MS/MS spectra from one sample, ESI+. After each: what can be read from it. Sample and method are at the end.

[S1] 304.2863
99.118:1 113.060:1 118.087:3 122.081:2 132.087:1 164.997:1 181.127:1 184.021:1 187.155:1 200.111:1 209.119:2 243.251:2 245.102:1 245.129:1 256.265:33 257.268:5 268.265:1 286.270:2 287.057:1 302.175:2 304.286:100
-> Ion formula probably C17H38NO3+. A better scan would help confirm this. RT 419 s.
Peak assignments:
  m/z 99.118 C7H15+
  m/z 118.087 C5H12NO2+
  m/z 122.081 C4H12NO3+
  m/z 256.265 C16H34NO+ loss of CH4O2
  m/z 268.265 C17H34NO+ loss of 2 H2O
  m/z 304.286 C17H38NO3+ precursor

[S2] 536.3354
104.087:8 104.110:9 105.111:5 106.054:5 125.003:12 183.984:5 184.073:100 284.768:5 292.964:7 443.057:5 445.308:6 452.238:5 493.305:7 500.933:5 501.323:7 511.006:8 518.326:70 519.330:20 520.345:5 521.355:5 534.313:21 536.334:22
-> Likely the lipid PC 18:1 (C26H50NO8P, [M+H]+). RT 403 s.
Peak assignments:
  m/z 184.073 C9H12O4+•
  m/z 518.326 C26H49NO7P+ loss of H2O
  m/z 536.334 C26H51NO8P+ precursor

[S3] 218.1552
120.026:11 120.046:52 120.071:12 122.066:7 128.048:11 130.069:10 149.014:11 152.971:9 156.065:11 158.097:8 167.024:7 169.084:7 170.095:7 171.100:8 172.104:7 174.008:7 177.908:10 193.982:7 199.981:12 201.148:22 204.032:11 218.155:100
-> The ion is C14H20NO+. A better scan would help confirm this. RT 422 s.

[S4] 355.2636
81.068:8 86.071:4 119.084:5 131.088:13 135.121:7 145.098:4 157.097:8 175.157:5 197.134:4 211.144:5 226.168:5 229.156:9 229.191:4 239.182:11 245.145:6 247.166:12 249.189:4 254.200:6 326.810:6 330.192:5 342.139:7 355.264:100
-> The ion is C24H35O2+. A better scan would help confirm this. RT 391 s.

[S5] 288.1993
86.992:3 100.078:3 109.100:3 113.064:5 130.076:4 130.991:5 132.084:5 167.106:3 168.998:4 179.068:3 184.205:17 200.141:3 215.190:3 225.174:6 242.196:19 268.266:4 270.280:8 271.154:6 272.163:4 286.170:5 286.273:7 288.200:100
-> Ion formula probably C15H30NO2S+. RT 440 s.

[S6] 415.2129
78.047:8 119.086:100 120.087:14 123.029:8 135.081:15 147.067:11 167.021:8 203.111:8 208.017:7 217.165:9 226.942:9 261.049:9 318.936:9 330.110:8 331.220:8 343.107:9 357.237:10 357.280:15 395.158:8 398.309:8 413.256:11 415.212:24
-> Ion formula probably C24H31O6+. RT 407 s.
Peak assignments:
  m/z 119.086 C9H11+
  m/z 123.029 C3H7O5+
  m/z 135.081 C9H11O+
  m/z 147.067 C6H11O4+
  m/z 415.212 C24H31O6+ precursor

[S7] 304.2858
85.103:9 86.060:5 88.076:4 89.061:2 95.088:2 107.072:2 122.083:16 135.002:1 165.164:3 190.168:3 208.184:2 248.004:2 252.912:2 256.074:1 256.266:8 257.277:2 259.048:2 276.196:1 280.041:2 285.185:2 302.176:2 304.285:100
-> Ion formula probably C17H38NO3+. RT 405 s.

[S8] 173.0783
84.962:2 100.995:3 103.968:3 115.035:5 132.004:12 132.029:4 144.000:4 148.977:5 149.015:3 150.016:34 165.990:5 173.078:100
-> Ion formula probably C6H14NaO4+. RT 371 s.

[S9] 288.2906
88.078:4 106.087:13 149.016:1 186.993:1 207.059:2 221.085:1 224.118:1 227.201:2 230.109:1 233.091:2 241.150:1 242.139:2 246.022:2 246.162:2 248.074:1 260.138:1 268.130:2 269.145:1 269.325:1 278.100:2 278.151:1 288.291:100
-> The ion is C17H38NO2+. RT 393 s.

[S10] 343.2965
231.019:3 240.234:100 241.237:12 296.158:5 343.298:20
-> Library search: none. Ranked ion formulas (unconfirmed): C19H39N2O3+ (score 0.11, explains 28%). RT 391 s.

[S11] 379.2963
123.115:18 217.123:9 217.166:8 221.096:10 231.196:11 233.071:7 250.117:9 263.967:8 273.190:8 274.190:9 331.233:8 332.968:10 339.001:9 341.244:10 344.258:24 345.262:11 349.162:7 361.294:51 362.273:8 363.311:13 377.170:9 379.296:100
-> Ion formula probably C22H39N2O3+. A better scan would help confirm this. RT 363 s.

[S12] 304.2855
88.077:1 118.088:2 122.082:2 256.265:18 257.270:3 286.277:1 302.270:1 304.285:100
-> Tentatively N,N-bis(2-hydroxyethyl)tridecan-1-amine oxide, CCCCCCCCCCCCC[N+]([O-])(CCO)CCO or a related isomer (C17H37NO3, [M+H]+). Class: Organonitrogen compounds. RT 423 s.
Possible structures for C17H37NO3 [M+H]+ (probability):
  N,N-bis(2-hydroxyethyl)tridecan-1-amine oxide, CCCCCCCCCCCCC[N+]([O-])(CCO)CCO 0.40
  something else 0.60
Peak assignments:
  m/z 88.077 C4H10NO+
  m/z 122.082 C4H12NO3+
  m/z 256.265 C16H34NO+ loss of CH4O2
  m/z 286.277 C17H36NO2+ loss of H2O
  m/z 304.285 C17H38NO3+ precursor

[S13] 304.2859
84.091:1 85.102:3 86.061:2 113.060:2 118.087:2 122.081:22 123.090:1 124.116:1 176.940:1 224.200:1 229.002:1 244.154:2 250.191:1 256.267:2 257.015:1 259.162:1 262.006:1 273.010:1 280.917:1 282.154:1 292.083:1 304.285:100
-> Ion formula probably C17H38NO3+. RT 414 s.
Peak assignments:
  m/z 85.102 C6H13+
  m/z 86.061 C4H8NO+
  m/z 113.060 C6H9O2+
  m/z 118.087 C5H12NO2+
  m/z 122.081 C4H12NO3+
  m/z 304.285 C17H38NO3+ precursor

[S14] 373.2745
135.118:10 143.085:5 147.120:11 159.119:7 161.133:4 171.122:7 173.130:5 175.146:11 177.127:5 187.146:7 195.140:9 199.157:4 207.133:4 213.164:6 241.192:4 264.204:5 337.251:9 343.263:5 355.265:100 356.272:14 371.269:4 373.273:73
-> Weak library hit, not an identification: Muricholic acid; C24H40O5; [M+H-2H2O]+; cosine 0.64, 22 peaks. No formula scored well. Mass differences fit H2O to 355.265. Fragments with one fitting formula: 135.118 C10H15+. RT 362 s.

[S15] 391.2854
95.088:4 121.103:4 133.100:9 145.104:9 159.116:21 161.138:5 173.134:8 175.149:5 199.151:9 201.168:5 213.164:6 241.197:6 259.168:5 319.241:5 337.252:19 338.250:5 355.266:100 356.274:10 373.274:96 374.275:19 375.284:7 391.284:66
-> Ion C24H39O4+, likely [M+H]+ of C24H38O4; structure open. Class: Steroids and steroid derivatives. A better scan would help confirm this. RT 372 s.
Possible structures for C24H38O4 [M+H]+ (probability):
  7alpha-hydroxy-3-oxo-5beta-cholan-24-oate, CC(CCC(=O)O)C1CCC2C3C(O)CC4CC(=O)CCC4(C)C3CCC12C 0.28
  CC(CCC(=O)O)C1CCC2C3CC(=O)C4CC(O)CCC4(C)C3CCC12C 0.10
  12alpha-hydroxy-3-oxo-5beta-cholan-24-oate, CC(CCC(=O)O)C1CCC2C3CCC4CC(=O)CCC4(C)C3CC(O)C12C 0.09
  3beta-Hydroxy-11-oxo-5beta-cholan-24-oic Acid, CC(CCC(=O)O)C1CCC2C3CCC4CC(O)CCC4(C)C3C(=O)CC12C 0.05
  CC(CC(=O)O)C1CCC2C3CCC4CC(OC=O)CCC4(C)C3CCC12C (in silico) 0.03
  something else 0.45
Peak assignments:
  m/z 173.134 C13H17+
  m/z 175.149 C13H19+
  m/z 241.197 C18H25+
  m/z 355.266 C24H35O2+ loss of 2 H2O
  m/z 356.274 C24H36O2+•
  m/z 373.274 C24H37O3+ loss of H2O
  m/z 391.284 C24H39O4+ precursor

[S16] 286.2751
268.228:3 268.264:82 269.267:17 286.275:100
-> The ion is C17H36NO2+. A better scan would help confirm this. RT 429 s.
Possible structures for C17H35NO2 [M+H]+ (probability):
  3-dehydro-15-methylhexadecasphinganine, CC(C)CCCCCCCCCCCC(=O)C(N)CO 0.08
  something else 0.92
Peak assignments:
  m/z 268.264 C17H34NO+ loss of H2O
  m/z 286.275 C17H36NO2+ precursor

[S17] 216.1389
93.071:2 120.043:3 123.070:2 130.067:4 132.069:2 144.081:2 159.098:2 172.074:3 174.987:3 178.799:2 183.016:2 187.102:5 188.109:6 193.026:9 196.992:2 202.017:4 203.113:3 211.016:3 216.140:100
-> Ion formula probably C14H18NO+. A better scan would help confirm this. RT 402 s.

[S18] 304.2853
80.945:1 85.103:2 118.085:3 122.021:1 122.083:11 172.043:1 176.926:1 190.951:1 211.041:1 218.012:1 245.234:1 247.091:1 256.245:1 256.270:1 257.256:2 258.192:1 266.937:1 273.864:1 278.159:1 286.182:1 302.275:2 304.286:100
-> Ion formula probably C17H38NO3+. A better scan would help confirm this. RT 416 s.

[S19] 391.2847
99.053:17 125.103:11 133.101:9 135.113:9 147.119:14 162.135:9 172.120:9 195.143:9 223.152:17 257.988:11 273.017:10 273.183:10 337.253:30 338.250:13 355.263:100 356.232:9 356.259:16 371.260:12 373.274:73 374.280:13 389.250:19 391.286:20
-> The ion is C24H39O4+. RT 362 s.

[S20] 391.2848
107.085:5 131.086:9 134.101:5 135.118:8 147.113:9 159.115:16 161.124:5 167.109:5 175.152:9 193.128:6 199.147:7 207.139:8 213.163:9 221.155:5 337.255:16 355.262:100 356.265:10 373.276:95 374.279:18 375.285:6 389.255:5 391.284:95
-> The ion is C24H39O4+. A better scan would help confirm this. RT 373 s.

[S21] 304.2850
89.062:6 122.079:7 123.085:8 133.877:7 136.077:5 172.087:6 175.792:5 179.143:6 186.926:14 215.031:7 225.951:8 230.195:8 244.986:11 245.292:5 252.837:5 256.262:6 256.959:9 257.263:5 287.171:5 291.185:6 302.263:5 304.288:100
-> Ion formula probably C17H38NO3+. A better scan would help confirm this. RT 402 s.

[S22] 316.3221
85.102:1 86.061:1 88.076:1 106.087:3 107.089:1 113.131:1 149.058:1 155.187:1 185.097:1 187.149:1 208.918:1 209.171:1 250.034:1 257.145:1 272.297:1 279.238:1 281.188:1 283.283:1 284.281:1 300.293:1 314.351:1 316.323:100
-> The ion is C19H42NO2+. RT 443 s.

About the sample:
Organism or sample type: Mus musculus
MS platform: Bruker impact HD (Q-TOF)
Preparation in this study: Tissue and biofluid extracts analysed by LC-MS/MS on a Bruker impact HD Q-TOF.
Time: embryonic day 17.5
Treatment: poly(I:C) (maternal immune stimulation)
Material: colon
Title: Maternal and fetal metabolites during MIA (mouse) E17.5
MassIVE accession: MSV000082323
